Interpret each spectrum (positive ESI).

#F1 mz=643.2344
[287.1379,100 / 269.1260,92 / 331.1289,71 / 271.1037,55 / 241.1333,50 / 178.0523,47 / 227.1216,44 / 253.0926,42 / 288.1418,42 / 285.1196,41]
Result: No annotation. It comes off at 417 s.

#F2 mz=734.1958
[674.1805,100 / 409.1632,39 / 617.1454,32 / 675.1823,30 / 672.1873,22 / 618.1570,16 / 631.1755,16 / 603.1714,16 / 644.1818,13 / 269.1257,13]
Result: Ranked ion formulas (unconfirmed): C33H36NO18+ (score 0.22, explains 77%). It comes off at 433 s.

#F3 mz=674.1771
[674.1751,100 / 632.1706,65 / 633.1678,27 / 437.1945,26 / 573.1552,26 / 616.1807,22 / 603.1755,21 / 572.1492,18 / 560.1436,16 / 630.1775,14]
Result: Ranked ion formulas (unconfirmed): C31H32NO16+ (score 0.33, explains 92%). It comes off at 461 s.

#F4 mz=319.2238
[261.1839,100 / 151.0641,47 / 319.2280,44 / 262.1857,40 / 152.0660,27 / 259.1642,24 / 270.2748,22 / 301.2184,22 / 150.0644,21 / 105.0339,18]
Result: No annotation. It comes off at 502 s.

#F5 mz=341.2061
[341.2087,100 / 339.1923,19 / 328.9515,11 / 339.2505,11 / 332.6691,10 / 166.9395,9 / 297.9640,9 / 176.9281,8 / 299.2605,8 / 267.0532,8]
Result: Unassigned. It comes off at 526 s.

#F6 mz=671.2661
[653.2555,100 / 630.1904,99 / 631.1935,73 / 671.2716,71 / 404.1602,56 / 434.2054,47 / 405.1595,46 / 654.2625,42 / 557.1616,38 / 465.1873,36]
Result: Precursor loses H2O to 653.2555. It comes off at 561 s.

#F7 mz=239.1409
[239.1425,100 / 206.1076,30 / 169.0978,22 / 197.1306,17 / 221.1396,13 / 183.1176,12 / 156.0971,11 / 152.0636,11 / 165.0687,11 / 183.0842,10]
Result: Ion formula C17H19O+; adduct and structure open. This scan alone may not settle the call. It comes off at 562 s.

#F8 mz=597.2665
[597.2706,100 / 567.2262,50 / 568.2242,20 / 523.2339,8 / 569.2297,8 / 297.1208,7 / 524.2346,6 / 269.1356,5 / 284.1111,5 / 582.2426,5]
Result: Ion formula probably C41H33N4O+. (p = 0.61). It comes off at 573 s.
Peaks: 524.2346 = C40H30N+ (CH3N3O lost); 597.2706 = precursor

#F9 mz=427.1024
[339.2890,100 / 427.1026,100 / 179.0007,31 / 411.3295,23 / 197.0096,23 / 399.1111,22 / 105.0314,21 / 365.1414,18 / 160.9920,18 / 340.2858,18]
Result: No confident match or formula. It comes off at 582 s.

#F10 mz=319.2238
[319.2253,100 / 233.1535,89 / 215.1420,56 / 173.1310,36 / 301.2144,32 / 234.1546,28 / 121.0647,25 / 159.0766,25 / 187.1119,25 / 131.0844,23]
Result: Ranked ion formulas (unconfirmed): C15H31N2O5+ (score 0.56, explains 76%). Top candidate: [M+H]+ of C15H30N2O5. If C15H31N2O5+: peaks explained: 301.2144 C15H29N2O4+, 187.1119 C13H15O+, 173.1310 C13H17+, 159.0766 C6H11N2O3+, 131.0844 C10H11+, 121.0647 C8H9O+. It comes off at 585 s.

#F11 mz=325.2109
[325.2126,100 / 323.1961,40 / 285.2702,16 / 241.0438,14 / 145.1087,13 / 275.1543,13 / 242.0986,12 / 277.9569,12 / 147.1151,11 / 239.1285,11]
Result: Ion formula probably C20H30NaO2+. This ion alone may not settle the call. It comes off at 596 s.

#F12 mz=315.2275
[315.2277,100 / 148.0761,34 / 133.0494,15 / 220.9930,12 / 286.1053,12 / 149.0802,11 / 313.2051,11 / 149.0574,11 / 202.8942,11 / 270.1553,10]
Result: No annotation. It comes off at 630 s.

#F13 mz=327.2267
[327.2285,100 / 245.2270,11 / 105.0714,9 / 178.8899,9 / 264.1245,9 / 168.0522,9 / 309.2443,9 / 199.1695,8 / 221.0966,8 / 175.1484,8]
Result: Ion formula probably C20H32NaO2+. This ion alone may not settle the call. It comes off at 706 s.

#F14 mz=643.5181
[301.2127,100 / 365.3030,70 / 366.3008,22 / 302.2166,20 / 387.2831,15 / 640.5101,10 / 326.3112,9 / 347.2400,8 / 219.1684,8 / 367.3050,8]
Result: Ranked ion formulas (unconfirmed): C36H72N2O5P+ (score 0.13, explains 88%). It comes off at 743 s.

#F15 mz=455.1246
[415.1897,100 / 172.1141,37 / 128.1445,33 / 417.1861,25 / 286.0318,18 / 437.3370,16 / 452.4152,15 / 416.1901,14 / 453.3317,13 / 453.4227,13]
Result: Low-mass fragments fit 128.1445 C8H18N+. It comes off at 759 s.

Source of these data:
Organism: Fusobacterium nucleatum
Acquired on: maXis
Material: biofilm extract
Dataset: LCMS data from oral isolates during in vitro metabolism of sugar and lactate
